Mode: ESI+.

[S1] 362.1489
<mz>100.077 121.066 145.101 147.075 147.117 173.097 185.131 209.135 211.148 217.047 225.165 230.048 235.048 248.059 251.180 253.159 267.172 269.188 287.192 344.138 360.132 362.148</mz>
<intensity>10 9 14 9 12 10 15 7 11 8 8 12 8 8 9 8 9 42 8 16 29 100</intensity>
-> Mass differences fit H2O to 344.138. By mass alone: 147.117 C11H15+, 147.075 C5H11N2O3+, 145.101 C11H13+, 121.066 C8H9O+. It comes off at 4.0 min.

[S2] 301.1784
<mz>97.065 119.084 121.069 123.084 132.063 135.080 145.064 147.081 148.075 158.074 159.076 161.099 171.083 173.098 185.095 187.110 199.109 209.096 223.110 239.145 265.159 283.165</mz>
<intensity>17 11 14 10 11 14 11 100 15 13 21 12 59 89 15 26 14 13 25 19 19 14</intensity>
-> Mass differences fit 2 H2O to 265.159. It comes off at 4.3 min.

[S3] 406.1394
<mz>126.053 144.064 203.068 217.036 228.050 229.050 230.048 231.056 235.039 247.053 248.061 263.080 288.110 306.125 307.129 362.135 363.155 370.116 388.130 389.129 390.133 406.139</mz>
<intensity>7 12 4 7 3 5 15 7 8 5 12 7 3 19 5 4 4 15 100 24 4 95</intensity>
<ann>"" "C6H10NO3+" "" "" "" "C13H9O4+ loss of C9H11N3O" "" "" "" "" "" "C16H11N2O2+ loss of C6H9NO3" "" "" "" "" "" "C22H16N3O3+ loss of 2 H2O" "C22H18N3O4+ loss of H2O" "" "" "precursor"</ann>
-> Ion formula probably C22H20N3O5+. Estimated probability 0.54. It comes off at 3.5 min.
Structure candidates for C22H19N3O5 [M+H]+, most likely first: COc1ccc2oc(=O)c(C(=O)Nc3c(C)n(C)n(-c4ccccc4)c3=O)cc2c1: 15%; other: 85%

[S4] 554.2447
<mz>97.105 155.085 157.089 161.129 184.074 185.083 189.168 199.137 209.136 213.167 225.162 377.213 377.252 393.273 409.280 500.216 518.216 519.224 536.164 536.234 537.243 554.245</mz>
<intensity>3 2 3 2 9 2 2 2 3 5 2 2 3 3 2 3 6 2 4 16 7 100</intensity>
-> Mass differences fit H2O to 536.234, 3 H2O to 500.216. It comes off at 4.3 min.

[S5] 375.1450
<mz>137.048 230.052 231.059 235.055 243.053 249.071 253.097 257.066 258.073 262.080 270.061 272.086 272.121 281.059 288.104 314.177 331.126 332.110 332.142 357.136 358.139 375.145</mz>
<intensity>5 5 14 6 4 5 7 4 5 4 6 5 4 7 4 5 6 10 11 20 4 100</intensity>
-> Mass differences fit H2O to 357.136, HNCO to 332.142. It comes off at 3.7 min.

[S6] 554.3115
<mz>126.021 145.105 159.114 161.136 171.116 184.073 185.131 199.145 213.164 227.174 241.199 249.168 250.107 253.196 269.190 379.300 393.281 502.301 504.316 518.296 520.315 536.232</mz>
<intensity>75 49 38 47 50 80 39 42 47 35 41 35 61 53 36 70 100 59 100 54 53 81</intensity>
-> By mass alone: 171.116 C13H15+. It comes off at 4.4 min.

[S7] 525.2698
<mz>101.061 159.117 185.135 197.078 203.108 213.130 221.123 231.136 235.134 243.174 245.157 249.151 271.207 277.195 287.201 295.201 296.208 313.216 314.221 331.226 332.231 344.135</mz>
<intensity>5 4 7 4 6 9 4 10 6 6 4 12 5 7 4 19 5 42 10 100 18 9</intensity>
<ann>"" "" "" "" "C13H15O2+" "" "" "" "C14H19O3+" "C17H23O+" "" "" "C19H27O+" "C21H25+" "C19H27O2+" "" "" "C21H29O2+" "" "C21H31O3+ loss of C6H10O7" "" ""</ann>
-> Ion formula probably C27H41O10+. Estimated probability 0.56. It comes off at 4.1 min.

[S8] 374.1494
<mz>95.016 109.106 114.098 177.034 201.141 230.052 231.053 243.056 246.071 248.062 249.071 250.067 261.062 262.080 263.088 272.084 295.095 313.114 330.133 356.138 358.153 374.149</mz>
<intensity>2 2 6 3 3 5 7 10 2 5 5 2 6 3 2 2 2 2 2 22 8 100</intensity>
<ann>"" "" "" "" "" "" "C12H9NO4+•" "" "C17H9FN+ loss of C2H12N2O4" "C17H9FO+•" "C17H10FO+ loss of C2H11N3O3" "C16H9FNO+ loss of C3H12N2O3" "" "C18H11FO+•" "C18H12FO+ loss of CH9N3O3" "" "" "" "" "C19H19FN3O3+ loss of H2O" "" "precursor"</ann>
-> [M+H]+ of C19H20FN3O4; best candidate, uncertain: N-acetylciprofloxacin, CC(=O)N1CCN(c2cc3c(cc2F)c(=O)c(C(=O)O)cn3C2CC2)CC1. Estimated probability 0.54. It comes off at 4.0 min.
Structure candidates for C19H20FN3O4 [M+H]+, most likely first: N-acetylciprofloxacin, CC(=O)N1CCN(c2cc3c(cc2F)c(=O)c(C(=O)O)cn3C2CC2)CC1: 54%; other: 46%

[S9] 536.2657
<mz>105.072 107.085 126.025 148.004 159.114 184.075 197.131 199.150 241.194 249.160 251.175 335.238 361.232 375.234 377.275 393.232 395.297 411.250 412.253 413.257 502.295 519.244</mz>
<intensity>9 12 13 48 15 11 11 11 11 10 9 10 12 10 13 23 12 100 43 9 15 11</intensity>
<ann>"" "C8H11+" "" "" "" "C12H10NO+" "" "" "" "" "" "" "" "" "" "C19H37O6S+ loss of C7H6NNaO" "C24H43O2S+ loss of C2NNaO5" "C24H36NaO4+ loss of C2H7NO3S" "" "" "" ""</ann>
-> Ion C26H43NNaO7S+, likely [M+Na]+ of C26H43NO7S; structure open. Estimated probability 0.74. It comes off at 4.2 min.
Structure candidates for C26H43NO7S [M+Na]+, most likely first: 7-oxo-taurodeoxycholate, CC(CCC(=O)NCCS(=O)(=O)O)C1CCC2C3C(=O)CC4CC(O)CCC4(C)C3CC(O)C12C: 15%; CC(CCC(=O)NCCS(=O)(=O)O)C1CCC2C3C(O)CC4CC(=O)CCC4(C)C3CC(O)C12C: 3%; other: 82%

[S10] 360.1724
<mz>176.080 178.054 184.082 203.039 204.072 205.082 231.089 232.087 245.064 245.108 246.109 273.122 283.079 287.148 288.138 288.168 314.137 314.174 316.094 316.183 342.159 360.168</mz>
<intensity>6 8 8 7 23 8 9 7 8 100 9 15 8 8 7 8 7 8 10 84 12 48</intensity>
<ann>"" "" "" "" "" "" "" "C12H11FN3O+ loss of C7H12O2" "" "" "" "C15H17N2O3+ loss of C4H6FN" "" "" "C17H19FNO2+ loss of C2H4N2O" "" "" "" "" "C18H23FN3O+ loss of CO2" "C19H21FN3O2+ loss of H2O" "precursor"</ann>
-> [M+H]+ of C19H22FN3O3; best candidate, uncertain: Enrofloxacin, CCN1CCN(c2cc3c(cc2F)c(=O)c(C(=O)O)cn3C2CC2)CC1. Estimated probability 0.58. It comes off at 3.6 min.
Structure candidates for C19H22FN3O3 [M+H]+, most likely first: Enrofloxacin, CCN1CCN(c2cc3c(cc2F)c(=O)c(C(=O)O)cn3C2CC2)CC1: 58%; Grepafloxacin, Cc1c(F)c(N2CCNC(C)C2)cc2c1c(=O)c(C(=O)O)cn2C1CC1: 32%; other: 10%

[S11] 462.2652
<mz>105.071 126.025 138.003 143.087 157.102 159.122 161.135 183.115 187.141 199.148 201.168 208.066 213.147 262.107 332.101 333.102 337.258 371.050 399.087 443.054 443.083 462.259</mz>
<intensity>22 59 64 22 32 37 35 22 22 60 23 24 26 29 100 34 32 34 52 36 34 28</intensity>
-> Ion formula probably C26H40NO4S+. A better scan would help confirm this. It comes off at 3.9 min.

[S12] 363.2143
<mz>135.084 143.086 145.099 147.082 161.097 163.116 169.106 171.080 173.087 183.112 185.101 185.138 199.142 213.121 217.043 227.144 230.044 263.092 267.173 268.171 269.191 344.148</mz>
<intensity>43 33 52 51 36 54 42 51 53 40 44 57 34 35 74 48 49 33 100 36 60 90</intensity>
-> Tentatively Hydrocortisone, CC12CCC(=O)C=C1CCC1C2C(O)CC2(C)C1CCC2(O)C(=O)CO or a related isomer (C21H30O5, [M+H]+). It comes off at 4.1 min.

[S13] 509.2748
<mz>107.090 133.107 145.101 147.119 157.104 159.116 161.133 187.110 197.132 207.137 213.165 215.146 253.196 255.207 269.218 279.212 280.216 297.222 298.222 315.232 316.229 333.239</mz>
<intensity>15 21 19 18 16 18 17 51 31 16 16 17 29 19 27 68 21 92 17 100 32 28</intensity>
<ann>"" "" "C11H13+" "" "" "C12H15+" "C12H17+" "" "C15H17+" "C13H19O2+" "C16H21+" "" "C19H25+" "" "" "C21H27+" "" "C21H29O+" "" "C21H31O2+ loss of C6H10O7" "" ""</ann>
-> Ion formula probably C27H41O9+. A better scan would help confirm this. Estimated probability 0.58. It comes off at 4.1 min.

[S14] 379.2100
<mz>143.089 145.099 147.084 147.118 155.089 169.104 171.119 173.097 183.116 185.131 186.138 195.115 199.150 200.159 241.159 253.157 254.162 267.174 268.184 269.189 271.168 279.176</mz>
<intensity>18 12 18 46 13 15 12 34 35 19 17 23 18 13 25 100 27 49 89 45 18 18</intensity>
<ann>"" "" "" "" "" "" "" "C12H13O+" "C14H15+ loss of C7H16O6" "C14H17+ loss of C7H14O6" "" "" "" "" "C17H21O+ loss of C4H10O5" "C18H21O+ loss of C3H10O5" "" "C19H23O+ loss of C2H8O5" "C19H24O+•" "C19H25O+ loss of C2H6O5" "C18H23O2+ loss of C3H8O4" "C20H23O+ loss of CH8O5"</ann>
-> Ion C21H31O6+, likely [M+H]+ of C21H30O6; structure open. Estimated probability 0.76. It comes off at 4.2 min.
Structure candidates for C21H30O6 [M+H]+, most likely first: CC12CCC(=O)C=C1CCC1C2C(O)CC2(C)C1CCC2(O)C(=O)C(O)O: 24%; 18-hydroxycortisol, CC12CCC(=O)C=C1CCC1C2C(O)CC2(CO)C1CCC2(O)C(=O)CO: 7%; 6-beta-Hydroxycortisol, CC12CCC(=O)C=C1C(O)CC1C2C(O)CC2(C)C1CCC2(O)C(=O)CO: 4%; other: 65%

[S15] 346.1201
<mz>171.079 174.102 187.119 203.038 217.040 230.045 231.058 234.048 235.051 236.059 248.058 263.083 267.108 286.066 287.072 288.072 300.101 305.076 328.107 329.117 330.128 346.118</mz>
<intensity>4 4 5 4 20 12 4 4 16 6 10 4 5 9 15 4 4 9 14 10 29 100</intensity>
<ann>"" "C10H12N3+ loss of C7H5FO4" "" "C11H6FNO2+•" "" "C12H8NO4+ loss of C5H9FN2" "C12H8FN2O2+ loss of C5H9NO2" "" "" "" "" "" "" "" "C16H12FO4+ loss of CH5N3" "" "" "" "C17H15FN3O3+ loss of H2O" "C17H16FN3O3+•" "" "precursor"</ann>
-> Ion formula probably C17H17FN3O4+. A better scan would help confirm this. Estimated probability 0.90. It comes off at 3.6 min.

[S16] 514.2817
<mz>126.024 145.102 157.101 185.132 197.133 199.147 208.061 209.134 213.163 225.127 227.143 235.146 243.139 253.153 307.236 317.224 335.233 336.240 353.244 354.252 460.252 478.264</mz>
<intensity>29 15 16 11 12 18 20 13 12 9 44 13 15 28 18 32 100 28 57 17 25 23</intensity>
<ann>"" "C11H13+" "C12H13+" "C14H17+" "C15H17+" "C15H19+" "C10H10NO4+" "" "C16H21+" "C16H17O+" "C16H19O+" "C18H19+" "C16H19O2+" "" "" "" "" "C16H34NO6+ loss of C10H10OS" "" "" "C26H38NO4S+ loss of 3 H2O" "C26H40NO5S+ loss of 2 H2O"</ann>
-> [M+H]+ of C26H43NO7S; best candidate, uncertain: 7-oxo-taurodeoxycholate, CC(CCC(=O)NCCS(=O)(=O)O)C1CCC2C3C(=O)CC4CC(O)CCC4(C)C3CC(O)C12C. Estimated probability 0.68. It comes off at 4.0 min.
Structure candidates for C26H43NO7S [M+H]+, most likely first: 7-oxo-taurodeoxycholate, CC(CCC(=O)NCCS(=O)(=O)O)C1CCC2C3C(=O)CC4CC(O)CCC4(C)C3CC(O)C12C: 68%; other: 32%

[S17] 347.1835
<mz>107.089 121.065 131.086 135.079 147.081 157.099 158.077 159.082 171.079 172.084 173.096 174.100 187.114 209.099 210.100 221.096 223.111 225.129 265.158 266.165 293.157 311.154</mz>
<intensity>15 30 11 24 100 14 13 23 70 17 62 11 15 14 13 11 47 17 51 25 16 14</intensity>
<ann>"" "C8H9O+" "C10H11+" "" "C10H11O+" "" "" "" "C12H11O+ loss of C8H16O4" "" "C12H13O+ loss of C8H14O4" "" "" "" "" "" "" "C16H17O+ loss of C4H10O4" "C19H21O+ loss of CH6O4" "C19H22O+•" "" ""</ann>
-> Ion formula probably C20H27O5+. A better scan would help confirm this. Estimated probability 0.81. It comes off at 4.0 min.

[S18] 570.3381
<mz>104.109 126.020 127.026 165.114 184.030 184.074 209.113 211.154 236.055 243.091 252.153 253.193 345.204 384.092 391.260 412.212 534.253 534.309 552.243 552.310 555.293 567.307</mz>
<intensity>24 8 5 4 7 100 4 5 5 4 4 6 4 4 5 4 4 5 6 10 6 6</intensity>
<ann>"" "C5H4NO3+" "" "" "" "C5H15NO4P+" "" "" "C11H10NO5+" "" "" "C12H30O3P+" "C14H34O7P+" "" "C20H40O5P+ loss of C6H13NO5" "" "" "" "" "" "" ""</ann>
-> Tentatively the lipid LPC 18:1;O3 (C26H52NO10P, [M+H]+). A better scan would help confirm this. Estimated probability 0.88. It comes off at 3.8 min.

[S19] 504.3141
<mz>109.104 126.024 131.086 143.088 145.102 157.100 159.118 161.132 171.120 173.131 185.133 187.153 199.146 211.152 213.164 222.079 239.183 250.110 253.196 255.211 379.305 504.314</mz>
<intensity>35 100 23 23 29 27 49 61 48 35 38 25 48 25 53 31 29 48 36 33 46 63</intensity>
<ann>"" "" "C10H11+" "C8H15S+" "C11H13+" "C12H13+" "C12H15+" "C12H17+" "C10H19S+" "" "C14H17+" "" "" "C13H23S+" "C16H21+" "C8H16NO4S+" "C15H27S+" "C10H20NO4S+" "C19H25+" "C19H27+" "C24H43OS+ loss of C5H3NO3" "precursor"</ann>
-> Ion formula probably C29H46NO4S+. Estimated probability 0.69. It comes off at 4.4 min.

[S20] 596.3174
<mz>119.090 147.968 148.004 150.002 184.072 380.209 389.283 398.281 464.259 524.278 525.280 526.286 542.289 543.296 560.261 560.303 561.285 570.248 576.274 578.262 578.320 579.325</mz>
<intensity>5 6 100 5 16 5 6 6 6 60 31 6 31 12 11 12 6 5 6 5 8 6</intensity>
<ann>"C6H15S+" "CH3NNaO4S+" "C2H7NNaO3S+" "C3H4NO6+" "" "" "" "" "" "" "" "" "" "" "" "" "" "" "" "" "" ""</ann>
-> Tentatively CC(CCC(O)C(C)C(=O)NCCS(=O)(=O)O)C1CCC2C3C(O)CC4CC(O)CCC4(C)C3CC(O)C12C or a related isomer (C29H51NO8S, [M+Na]+). Estimated probability 0.65. It comes off at 4.2 min.

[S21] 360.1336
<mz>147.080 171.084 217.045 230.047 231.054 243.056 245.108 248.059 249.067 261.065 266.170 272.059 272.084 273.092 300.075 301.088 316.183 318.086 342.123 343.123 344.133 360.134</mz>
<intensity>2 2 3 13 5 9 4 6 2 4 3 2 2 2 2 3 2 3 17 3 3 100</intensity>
<ann>"C10H11O+" "" "" "" "" "" "" "" "" "" "" "C14H9FN2O3+•" "" "C16H14FO3+ loss of C2H5N3O" "" "C17H14FO4+ loss of CH5N3" "" "C15H13FN3O4+ loss of C3H6" "C18H17FN3O3+ loss of H2O" "" "" "precursor"</ann>
-> Tentatively O=CN1CCN(c2cc3c(cc2F)c(=O)c(C(=O)O)cn3C2CC2)CC1 or a related isomer (C18H18FN3O4, [M+H]+). Estimated probability 0.52. It comes off at 3.9 min.
Structure candidates for C18H18FN3O4 [M+H]+, most likely first: O=CN1CCN(c2cc3c(cc2F)c(=O)c(C(=O)O)cn3C2CC2)CC1: 27%; CN1CCN(c2cc3c(cc2F)c(=O)c(C(=O)O)cn3C2CC2)CC1=O: 24%; O=C1CCN(c2cc3c(cc2F)c(=O)c(C(=O)O)cn3C2CC2)CCN1: 9%; other: 40%

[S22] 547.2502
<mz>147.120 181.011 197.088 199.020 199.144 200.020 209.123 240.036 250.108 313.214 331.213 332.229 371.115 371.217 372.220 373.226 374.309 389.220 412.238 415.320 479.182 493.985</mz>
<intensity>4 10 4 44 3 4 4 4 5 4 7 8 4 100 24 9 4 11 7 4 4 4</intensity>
<ann>"" "C6H6NaO5+" "" "C6H8NaO6+" "" "" "" "" "" "" "C17H31O6+" "" "" "C21H32NaO4+ loss of C6H8O6" "" "" "" "" "" "" "" ""</ann>
-> Ion formula probably C27H40NaO10+. Estimated probability 0.90. It comes off at 4.1 min.

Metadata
Source given for the study: animalia
Mass spectrometer: maXis
Preparation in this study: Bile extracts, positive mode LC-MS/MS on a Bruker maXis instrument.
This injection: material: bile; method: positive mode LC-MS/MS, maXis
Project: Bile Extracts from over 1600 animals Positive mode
Tags: Bile Acids, Animals, Bile Salts
Repository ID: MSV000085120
